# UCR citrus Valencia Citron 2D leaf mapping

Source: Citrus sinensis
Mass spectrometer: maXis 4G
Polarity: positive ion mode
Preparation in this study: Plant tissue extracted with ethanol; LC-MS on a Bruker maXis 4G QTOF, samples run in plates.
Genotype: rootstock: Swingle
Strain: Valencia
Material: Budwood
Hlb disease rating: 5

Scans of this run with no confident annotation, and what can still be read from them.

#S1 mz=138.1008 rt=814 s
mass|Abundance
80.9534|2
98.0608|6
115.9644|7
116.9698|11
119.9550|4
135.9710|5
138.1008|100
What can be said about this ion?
Best ion formula, uncertain: C7H12N3+. This scan alone may not settle the call.

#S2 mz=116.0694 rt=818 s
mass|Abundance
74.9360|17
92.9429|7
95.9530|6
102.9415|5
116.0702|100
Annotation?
Best ion formula, uncertain: C5H10NO2+. This scan alone may not settle the call.

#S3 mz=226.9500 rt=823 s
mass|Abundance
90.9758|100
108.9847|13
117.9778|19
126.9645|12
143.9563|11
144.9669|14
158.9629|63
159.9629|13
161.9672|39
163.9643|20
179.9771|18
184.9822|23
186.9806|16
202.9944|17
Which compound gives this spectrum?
Likely inorganic or metal-containing ion.

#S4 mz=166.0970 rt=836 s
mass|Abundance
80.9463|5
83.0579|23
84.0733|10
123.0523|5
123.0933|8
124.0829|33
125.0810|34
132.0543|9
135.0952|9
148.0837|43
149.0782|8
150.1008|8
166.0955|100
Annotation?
C8H12N3O+; most likely C8H11N3O as [M+H]+. No structure assigned.

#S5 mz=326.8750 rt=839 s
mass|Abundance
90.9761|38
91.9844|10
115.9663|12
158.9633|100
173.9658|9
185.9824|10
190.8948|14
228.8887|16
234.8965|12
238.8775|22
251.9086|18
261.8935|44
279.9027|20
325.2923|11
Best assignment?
Probably not a sample metabolite as such: salt cluster ion, C2H6O6Cl2Na4K+. This scan alone may not settle the call.

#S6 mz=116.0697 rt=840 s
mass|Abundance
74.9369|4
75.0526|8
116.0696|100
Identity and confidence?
Best ion formula, uncertain: C5H10NO2+.

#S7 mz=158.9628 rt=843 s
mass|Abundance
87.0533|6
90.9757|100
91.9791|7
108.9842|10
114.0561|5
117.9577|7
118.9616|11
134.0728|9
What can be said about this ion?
Likely inorganic or metal-containing ion.

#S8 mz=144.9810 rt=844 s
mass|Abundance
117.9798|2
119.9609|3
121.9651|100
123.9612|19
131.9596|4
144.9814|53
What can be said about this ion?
Likely inorganic or metal-containing ion.
